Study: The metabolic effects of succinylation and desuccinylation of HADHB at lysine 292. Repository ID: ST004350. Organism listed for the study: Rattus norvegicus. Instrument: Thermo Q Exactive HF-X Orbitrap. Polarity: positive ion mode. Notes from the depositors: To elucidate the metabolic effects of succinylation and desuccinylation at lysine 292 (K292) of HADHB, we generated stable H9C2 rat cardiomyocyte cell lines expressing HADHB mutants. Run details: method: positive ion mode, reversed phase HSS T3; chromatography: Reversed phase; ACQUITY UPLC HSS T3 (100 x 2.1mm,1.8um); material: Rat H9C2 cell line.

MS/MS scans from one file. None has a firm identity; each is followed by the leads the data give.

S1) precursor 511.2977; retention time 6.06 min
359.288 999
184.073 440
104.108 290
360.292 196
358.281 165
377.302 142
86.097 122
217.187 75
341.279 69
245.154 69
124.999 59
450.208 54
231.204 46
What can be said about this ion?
Fragments with one fitting formula: 104.108 C5H14NO+, 86.097 C5H12N+. No formula scored well. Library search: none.

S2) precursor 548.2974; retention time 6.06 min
184.073 999 C9H12O4+•
88.040 785 C3H6NO2+
104.107 741 C5H14NO+
81.070 472 C6H9+
95.086 412 C7H11+
86.097 385 C5H12N+
67.055 384 C5H7+
98.985 376 H4O4P+
363.291 360 C23H39O3+
106.050 331 C3H8NO3+
93.070 290 C7H9+
79.055 213 C6H7+
137.045 213 C4H9O5+
60.045 204 C2H6NO+
107.086 187 C8H11+
69.070 176 C5H9+
121.101 171
55.055 148 C4H7+
264.268 147
136.062 140
109.102 122 C8H13+
173.021 121 C3H10O6P+
125.001 117 C2H6O4P+
105.070 112 C8H9+
91.055 108 C7H7+
135.116 107 C10H15+
57.070 105 C4H9+
155.011 99 C3H8O5P+
Best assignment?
A weak lead: LPS 20:3, C26H46NO9P, [M+H]+. Estimated probability 0.52.

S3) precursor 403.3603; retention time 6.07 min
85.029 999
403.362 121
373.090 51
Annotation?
Fragments with one fitting formula: 85.029 C4H5O2+. Ranked ion formulas (unconfirmed): C24H51O2S+, score 0.08. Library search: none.

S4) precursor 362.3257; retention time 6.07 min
362.327 999 precursor
300.289 719
256.264 579 C16H34NO+
70.066 190 C4H8N+
88.076 156 C4H10NO+
132.102 114 C6H14NO2+
102.092 97 C5H12NO+
146.118 95 C7H16NO2+
57.070 81 C4H9+
301.293 59
81.070 56 C6H9+
212.236 51
95.086 51 C7H11+
344.325 48
257.266 47
67.055 46 C5H7+
93.070 44 C7H9+
71.086 36 C5H11+
346.967 35
86.097 31 C5H12N+
105.070 30 C8H9+
107.086 29 C8H11+
Which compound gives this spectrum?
Composition C20H44NO4+; not identified further. Class: Organonitrogen compounds. Estimated probability 1.00.

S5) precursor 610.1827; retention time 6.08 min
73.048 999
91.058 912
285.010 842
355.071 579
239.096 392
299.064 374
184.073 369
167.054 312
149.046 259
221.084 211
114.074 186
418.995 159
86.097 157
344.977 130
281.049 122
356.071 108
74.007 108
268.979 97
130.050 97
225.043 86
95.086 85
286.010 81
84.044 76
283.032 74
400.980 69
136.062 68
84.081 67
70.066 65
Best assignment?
Fragments with one fitting formula: 136.062 C5H6N5+, 130.050 C5H8NO3+, 95.086 C7H11+, 86.097 C5H12N+, 84.081 C5H10N+, 84.044 C4H6NO+, 70.066 C4H8N+. No formula scored well. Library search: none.

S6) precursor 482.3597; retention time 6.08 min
341.306 999 C21H41O3+
104.108 582 C5H14NO+
57.071 285 C4H9+
62.061 234 C2H8NO+
71.086 234 C5H11+
310.308 142
85.101 140 C6H13+
184.073 138
86.097 129 C5H12N+
95.086 125 C7H11+
342.311 111
155.011 106 C3H8O5P+
81.071 95 C6H9+
124.999 77
109.102 74 C8H13+
98.984 68 H4O4P+
83.086 67 C6H11+
97.102 66 C7H13+
57.034 58 C3H5O+
69.070 56 C5H9+
60.081 43 C3H10N+
67.055 40 C5H7+
Identity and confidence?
A weak lead: LPC O-16:0, C24H52NO6P, [M+H]+. Estimated probability 0.61.

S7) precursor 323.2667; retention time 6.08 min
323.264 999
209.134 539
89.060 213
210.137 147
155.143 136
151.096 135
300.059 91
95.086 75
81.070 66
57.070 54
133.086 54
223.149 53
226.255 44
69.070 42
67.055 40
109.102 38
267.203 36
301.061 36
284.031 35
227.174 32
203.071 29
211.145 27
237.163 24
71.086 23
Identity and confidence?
Fragments with one fitting formula: 155.143 C10H19O+, 109.102 C8H13+, 95.086 C7H11+, 89.060 C4H9O2+, 81.070 C6H9+, 69.070 C5H9+, 67.055 C5H7+, 57.070 C4H9+. No formula scored well. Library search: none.

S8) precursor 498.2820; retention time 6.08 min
184.073 999 C9H12O4+•
104.108 736 C5H14NO+
86.097 331 C5H12N+
185.077 255
313.275 236 C19H37O3+
88.040 174 C3H6NO2+
105.110 165
124.999 154
57.070 128 C4H9+
71.086 109 C5H11+
60.081 104 C3H10N+
155.010 78 C3H8O5P+
87.100 76
95.086 64 C7H11+
314.278 57
85.101 54 C6H13+
98.985 51 H4O4P+
59.050 51 C3H7O+
106.050 50 C3H8NO3+
186.080 50
81.070 43 C6H9+
Annotation?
A weak lead: LPS 16:0, C22H44NO9P, [M+H]+. Estimated probability 0.69.
